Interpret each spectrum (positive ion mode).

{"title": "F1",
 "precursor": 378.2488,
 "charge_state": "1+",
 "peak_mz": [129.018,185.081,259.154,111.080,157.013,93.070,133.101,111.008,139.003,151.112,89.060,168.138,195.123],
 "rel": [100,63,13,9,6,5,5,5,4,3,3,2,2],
 "label": ["C5H5O4+","C9H13O4+","C13H23O5+","C7H11O+","C6H5O5+","C7H9+","C10H13+","C5H3O3+","","","","",""]}
-> Likely Tributyl citrate, CCCCOC(=O)CC(O)(CC(=O)OCCCC)C(=O)OCCCC (C18H32O7, [M+NH4]+). Confidence 0.76. Retention 638 s.
Ranked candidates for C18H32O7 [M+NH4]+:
Tributyl citrate, CCCCOC(=O)CC(O)(CC(=O)OCCCC)C(=O)OCCCC 0.76
tris(2-methylpropyl) 2-hydroxypropane-1,2,3-tricarboxylate, CC(C)COC(=O)CC(O)(CC(=O)OCC(C)C)C(=O)OCC(C)C 0.04
something else 0.20

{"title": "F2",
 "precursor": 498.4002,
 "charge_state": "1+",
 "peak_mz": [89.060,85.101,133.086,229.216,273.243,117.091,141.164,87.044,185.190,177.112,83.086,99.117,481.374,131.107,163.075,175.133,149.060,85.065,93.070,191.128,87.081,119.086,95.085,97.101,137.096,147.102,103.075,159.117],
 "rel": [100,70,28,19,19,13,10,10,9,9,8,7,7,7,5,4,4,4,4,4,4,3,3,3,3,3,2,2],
 "label": ["C4H9O2+","C6H13+","C6H13O3+","C14H29O2+","C16H33O3+","C6H13O2+","C10H21+","C4H7O2+","C12H25O+","C8H17O4+","C6H11+","C7H15+","C25H53O8+ (NH3 lost)","C7H15O2+","C10H11O2+","C9H19O3+","C9H9O2+","","","","","","","","","","",""]}
-> Tentatively CCCCCCCCCCCOCCOCCOCCOCCOCCOCCOCCO or a related isomer (C25H52O8, [M+NH4]+). Confidence 0.51. Retention 636 s.

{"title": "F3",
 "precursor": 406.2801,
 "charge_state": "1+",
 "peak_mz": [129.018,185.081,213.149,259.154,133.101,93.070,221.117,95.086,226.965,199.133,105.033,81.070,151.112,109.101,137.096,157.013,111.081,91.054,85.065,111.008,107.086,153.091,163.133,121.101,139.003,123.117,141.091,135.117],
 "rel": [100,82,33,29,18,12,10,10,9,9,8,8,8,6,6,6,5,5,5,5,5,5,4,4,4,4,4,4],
 "label": ["C5H5O4+","C9H13O4+","C12H21O3+","C13H23O5+","C10H13+","C7H9+","C13H17O3+","C7H11+","","C11H19O3+","C7H5O+","C6H9+","C10H15O+","C8H13+","C9H13O+","C6H5O5+","C7H11O+","C7H7+","C5H9O+","C5H3O3+","C8H11+","C9H13O2+","C8H19O3+","","","","",""]}
-> Tentatively CCCCCCOC(=O)C(O)(CC(=O)OCCCC)CC(=O)OCCCC or a related isomer (C20H36O7, [M+NH4]+). Confidence 0.52. Retention 637 s.
Ranked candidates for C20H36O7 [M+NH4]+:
CCCCCCOC(=O)C(O)(CC(=O)OCCCC)CC(=O)OCCCC 0.25
CCCCCCOC(=O)CC(O)(CC(=O)OCCCC)C(=O)OCCCC (in silico) 0.10
something else 0.65

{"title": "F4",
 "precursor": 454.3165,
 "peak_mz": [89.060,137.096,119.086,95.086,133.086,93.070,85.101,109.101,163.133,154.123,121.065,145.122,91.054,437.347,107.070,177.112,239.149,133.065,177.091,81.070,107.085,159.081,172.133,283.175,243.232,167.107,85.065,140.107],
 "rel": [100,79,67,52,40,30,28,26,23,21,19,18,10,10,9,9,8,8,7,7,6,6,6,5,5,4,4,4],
 "label": ["","C9H13O+","C9H11+","C7H11+","","C7H9+","C6H13+","C8H13+","C8H19O3+","C9H16NO+","C8H9O+","C8H17O2+","C7H7+","","C4H11O3+","","C10H23O6+","C9H9O+","C11H13O2+","C6H9+","C8H11+","C11H11O+","C9H18NO2+","","C15H31O2+","C10H15O2+","",""]}
-> Ion formula probably C25H44NO6+. Confidence 0.82. Retention 642 s.

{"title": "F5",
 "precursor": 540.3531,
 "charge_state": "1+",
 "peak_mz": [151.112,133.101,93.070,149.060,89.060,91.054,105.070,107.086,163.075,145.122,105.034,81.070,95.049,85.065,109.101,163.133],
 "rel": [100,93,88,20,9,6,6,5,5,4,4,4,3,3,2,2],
 "label": ["C10H15O+","C10H13+","C7H9+","C9H9O2+","","C7H7+","C8H9+","C8H11+","C10H11O2+","C8H17O2+","","","","","",""]}
-> Ion formula probably C29H50NO8+. Confidence 0.72. Retention 638 s.

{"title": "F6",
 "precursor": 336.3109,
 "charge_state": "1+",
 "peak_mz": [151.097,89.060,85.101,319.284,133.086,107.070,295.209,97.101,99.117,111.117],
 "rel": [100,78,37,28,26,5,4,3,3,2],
 "label": ["C6H15O4+","","C6H13+","C18H39O4+ (NH3 lost)","","C4H11O3+","","","",""]}
-> [M+NH4]+ of C18H38O4; probably Triethylene Glycol Monododecyl Ether, CCCCCCCCCCCCOCCOCCOCCO or a near isomer. Confidence 0.72. Retention 645 s.
Ranked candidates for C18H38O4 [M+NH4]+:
Triethylene Glycol Monododecyl Ether, CCCCCCCCCCCCOCCOCCOCCO 0.72
2-[2-[2-(10-methylundecoxy)ethoxy]ethoxy]ethanol, CC(C)CCCCCCCCCOCCOCCOCCO 0.06
2-[2-[2-(3-methylundecoxy)ethoxy]ethoxy]ethanol, CCCCCCCCC(C)CCOCCOCCOCCO 0.05
2-[2-[2-(9-methylundecoxy)ethoxy]ethoxy]ethanol, CCC(C)CCCCCCCCOCCOCCOCCO 0.04
2-[2-[2-(5-methylundecoxy)ethoxy]ethoxy]ethanol, CCCCCCC(C)CCCCOCCOCCOCCO 0.03
something else 0.10

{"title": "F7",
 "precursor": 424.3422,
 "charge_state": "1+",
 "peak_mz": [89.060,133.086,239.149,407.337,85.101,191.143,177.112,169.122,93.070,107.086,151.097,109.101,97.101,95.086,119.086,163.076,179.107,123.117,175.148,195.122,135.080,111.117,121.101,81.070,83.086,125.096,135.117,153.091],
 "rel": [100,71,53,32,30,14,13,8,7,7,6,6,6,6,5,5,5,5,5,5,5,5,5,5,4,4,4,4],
 "label": ["","","","","C6H13+","C13H19O+","","C10H17O2+","C7H9+","C8H11+","C6H15O4+","C8H13+","C7H13+","C7H11+","C9H11+","C10H11O2+","C11H15O2+","C9H15+","C13H19+","","C9H11O+","C8H15+","","C6H9+","C6H11+","C8H13O+","C10H15+","C9H13O2+"]}
-> Ion formula probably C25H46NO4+. Confidence 0.81. Retention 642 s.

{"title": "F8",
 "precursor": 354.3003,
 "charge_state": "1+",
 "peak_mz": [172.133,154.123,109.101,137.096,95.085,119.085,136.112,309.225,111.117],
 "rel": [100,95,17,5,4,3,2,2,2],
 "label": ["C9H18NO2+","C9H16NO+","C8H13+","C9H13O+","","","","",""]}
-> Tentatively 2-[1-[(dodecanoylamino)methyl]cyclohexyl]acetic acid, CCCCCCCCCCCC(=O)NCC1(CC(=O)O)CCCCC1 or a related isomer (C21H39NO3, [M+H]+). Confidence 0.50. Retention 641 s.
Ranked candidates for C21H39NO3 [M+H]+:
2-[1-[(dodecanoylamino)methyl]cyclohexyl]acetic acid, CCCCCCCCCCCC(=O)NCC1(CC(=O)O)CCCCC1 0.50
something else 0.50

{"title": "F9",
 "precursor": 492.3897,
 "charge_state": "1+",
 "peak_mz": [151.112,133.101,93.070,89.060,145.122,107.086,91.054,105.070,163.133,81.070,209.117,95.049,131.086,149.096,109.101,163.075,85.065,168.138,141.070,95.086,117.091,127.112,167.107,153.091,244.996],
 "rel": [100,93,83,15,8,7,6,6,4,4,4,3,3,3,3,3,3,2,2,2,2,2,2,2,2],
 "label": ["C10H15O+","C10H13+","C7H9+","","C8H17O2+","C8H11+","C7H7+","C8H9+","C8H19O3+","","","","","","","","","","","","","","","",""]}
-> C26H54NO7+; most likely C26H50O7 as [M+NH4]+. No structure assigned. Confidence 0.72. Retention 645 s.

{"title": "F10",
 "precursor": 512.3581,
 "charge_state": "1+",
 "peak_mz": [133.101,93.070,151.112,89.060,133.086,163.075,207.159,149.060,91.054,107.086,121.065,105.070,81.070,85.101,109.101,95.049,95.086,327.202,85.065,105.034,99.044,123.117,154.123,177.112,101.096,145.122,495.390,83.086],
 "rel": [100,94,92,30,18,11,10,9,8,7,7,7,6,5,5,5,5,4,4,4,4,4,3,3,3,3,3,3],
 "label": ["C10H13+","C7H9+","C10H15O+","","","C10H11O2+","C10H23O4+","C9H9O2+","C7H7+","C8H11+","C8H9O+","C8H9+","C6H9+","C6H13+","C8H13+","C6H7O+","C7H11+","","C5H9O+","","","","","","","","",""]}
-> Ion formula probably C28H50NO7+. Confidence 0.84. Retention 641 s.

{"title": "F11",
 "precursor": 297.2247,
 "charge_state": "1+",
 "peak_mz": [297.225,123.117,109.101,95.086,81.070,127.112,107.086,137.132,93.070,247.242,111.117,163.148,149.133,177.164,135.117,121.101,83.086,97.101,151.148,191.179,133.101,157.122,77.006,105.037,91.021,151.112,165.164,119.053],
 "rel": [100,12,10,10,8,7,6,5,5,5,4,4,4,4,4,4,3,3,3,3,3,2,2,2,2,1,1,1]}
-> Low-mass fragments fit 165.164 C12H21+, 163.148 C12H19+, 151.148 C11H19+, 151.112 C10H15O+, 149.133 C11H17+, 137.132 C10H17+, 135.117 C10H15+, 127.112 C8H15O+, 123.117 C9H15+, 111.117 C8H15+, 109.101 C8H13+, 107.086 C8H11+, 97.101 C7H13+, 95.086 C7H11+, 93.070 C7H9+, 83.086 C6H11+, 81.070 C6H9+. Tentative formulas, best first: C18H33OS+ (score 0.43, explains 100%). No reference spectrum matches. Retention 644 s.

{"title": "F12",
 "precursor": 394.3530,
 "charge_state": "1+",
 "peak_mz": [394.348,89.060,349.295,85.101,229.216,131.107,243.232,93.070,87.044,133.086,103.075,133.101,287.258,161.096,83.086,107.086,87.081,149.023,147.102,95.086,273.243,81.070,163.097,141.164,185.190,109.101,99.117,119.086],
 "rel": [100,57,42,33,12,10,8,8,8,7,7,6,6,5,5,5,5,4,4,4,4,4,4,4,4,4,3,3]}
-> Precursor loses C2H7N to 349.295. Low-mass fragments fit 163.097 C7H15O4+, 147.102 C7H15O3+, 141.164 C10H21+, 133.101 C10H13+, 133.086 C6H13O3+, 131.107 C7H15O2+, 119.086 C9H11+, 109.101 C8H13+, 107.086 C8H11+, 103.075 C5H11O2+, 99.117 C7H15+, 95.086 C7H11+, 93.070 C7H9+, 89.060 C4H9O2+, 87.081 C5H11O+, 87.044 C4H7O2+, 85.101 C6H13+, 83.086 C6H11+, 81.070 C6H9+. Commonly read as 89.060 (polyethylene glycol unit), though other structures fit. No formula scored well. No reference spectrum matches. Retention 640 s.

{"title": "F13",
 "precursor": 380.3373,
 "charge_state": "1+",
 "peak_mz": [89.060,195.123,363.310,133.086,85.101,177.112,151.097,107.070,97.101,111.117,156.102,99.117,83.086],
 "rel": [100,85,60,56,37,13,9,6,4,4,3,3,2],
 "label": ["","C8H19O5+","C20H43O5+ (NH3 lost)","","C6H13+","","C6H15O4+","C4H11O3+","","","","",""]}
-> [M+NH4]+ of C20H42O5; probably 3,6,9,12-Tetraoxatetracosan-1-ol, CCCCCCCCCCCCOCCOCCOCCOCCO or a near isomer. Confidence 0.83. Retention 644 s.
Ranked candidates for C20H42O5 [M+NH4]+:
3,6,9,12-Tetraoxatetracosan-1-ol, CCCCCCCCCCCCOCCOCCOCCOCCO 0.83
2-[2-[2-[2-(3-methylundecoxy)ethoxy]ethoxy]ethoxy]ethanol, CCCCCCCCC(C)CCOCCOCCOCCOCCO 0.06
something else 0.11

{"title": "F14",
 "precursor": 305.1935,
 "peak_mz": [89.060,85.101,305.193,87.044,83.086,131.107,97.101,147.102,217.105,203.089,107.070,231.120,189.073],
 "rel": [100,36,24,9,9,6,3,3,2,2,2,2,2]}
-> Ion formula probably C19H29OS+. A better scan would help confirm this. Much of the strong signal is not assigned to this ion. Retention 640 s.

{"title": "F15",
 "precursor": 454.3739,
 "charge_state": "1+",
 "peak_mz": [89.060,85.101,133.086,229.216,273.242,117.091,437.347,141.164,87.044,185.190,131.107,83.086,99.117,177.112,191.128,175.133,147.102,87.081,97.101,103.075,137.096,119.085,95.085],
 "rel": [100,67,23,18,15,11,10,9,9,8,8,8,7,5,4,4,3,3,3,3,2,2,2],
 "label": ["C4H9O2+","C6H13+","C6H13O3+","C14H29O2+","","C6H13O2+","C23H49O7+ (NH3 lost)","C10H21+","C4H7O2+","C12H25O+","C7H15O2+","C6H11+","C7H15+","C8H17O4+","","","","","","","","",""]}
-> Tentatively CCCCCCCCCCCOCCOCCOCCOCCOCCOCCO or a related isomer (C23H48O7, [M+NH4]+). Confidence 0.51. Retention 637 s.

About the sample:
Source given for the study: environmental samples
Mass spectrometer: Q Exactive
Study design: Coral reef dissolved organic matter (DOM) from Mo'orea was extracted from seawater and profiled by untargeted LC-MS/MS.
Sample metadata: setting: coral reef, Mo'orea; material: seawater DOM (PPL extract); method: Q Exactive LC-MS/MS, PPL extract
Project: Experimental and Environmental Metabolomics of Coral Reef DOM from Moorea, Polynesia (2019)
